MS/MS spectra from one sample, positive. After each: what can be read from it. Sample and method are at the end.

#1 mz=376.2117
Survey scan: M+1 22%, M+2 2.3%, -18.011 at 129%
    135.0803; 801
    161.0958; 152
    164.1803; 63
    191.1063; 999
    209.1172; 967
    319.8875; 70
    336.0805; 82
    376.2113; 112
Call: Likely Bisphenol A (2,3-dihydroxypropyl) glycidyl ether, CC(C)(c1ccc(OCC(O)CO)cc1)c1ccc(OCC2CO2)cc1 (C21H26O5, [M+NH4]+). Likely class: Benzene and substituted derivatives. Elutes at 2.2 min. Energy setting: 30.
Candidates for C21H26O5 [M+NH4]+, with the chance of each: Bisphenol A (2,3-dihydroxypropyl) glycidyl ether, CC(C)(c1ccc(OCC(O)CO)cc1)c1ccc(OCC2CO2)cc1 (88%); other (12%)
Assigned peaks: 135.0803 = C9H11O+; 161.0958 = C11H13O+; 191.1063 = C12H15O2+ from *C(C)(C)c1ccc(OCC2CO2)cc1; 209.1172 = C12H17O3+ from *C(C)(C)c1ccc(OCC(O)CO)cc1; 376.2113 = precursor

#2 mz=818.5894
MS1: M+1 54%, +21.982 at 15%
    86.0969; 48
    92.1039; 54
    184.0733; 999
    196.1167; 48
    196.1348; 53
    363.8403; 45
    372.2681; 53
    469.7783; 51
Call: Likely the lipid PC 36:2;O2 (C44H84NO10P, [M+H]+). Elutes at 2.2 min. Energy setting: 30.
Assigned peaks: 86.0969 = C5H12N+; 184.0733 = C5H15NO4P+; 196.1348 = C11H18NO2+

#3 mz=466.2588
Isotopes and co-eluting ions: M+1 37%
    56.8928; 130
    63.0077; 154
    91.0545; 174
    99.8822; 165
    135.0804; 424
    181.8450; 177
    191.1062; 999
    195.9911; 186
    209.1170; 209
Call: Best ion formula, uncertain: C28H36NO5+. This scan alone may not settle the call. Elutes at 2.2 min. Energy setting: 30.

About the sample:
Sample origin: Homo sapiens
Instrument: Thermo Q Exactive Orbitrap
Run details: extract: MeOH:MeCN:H2O (5:3:2); material: cultured CD34+-derived reticulocytes; method: lipidomics, positive mode
Data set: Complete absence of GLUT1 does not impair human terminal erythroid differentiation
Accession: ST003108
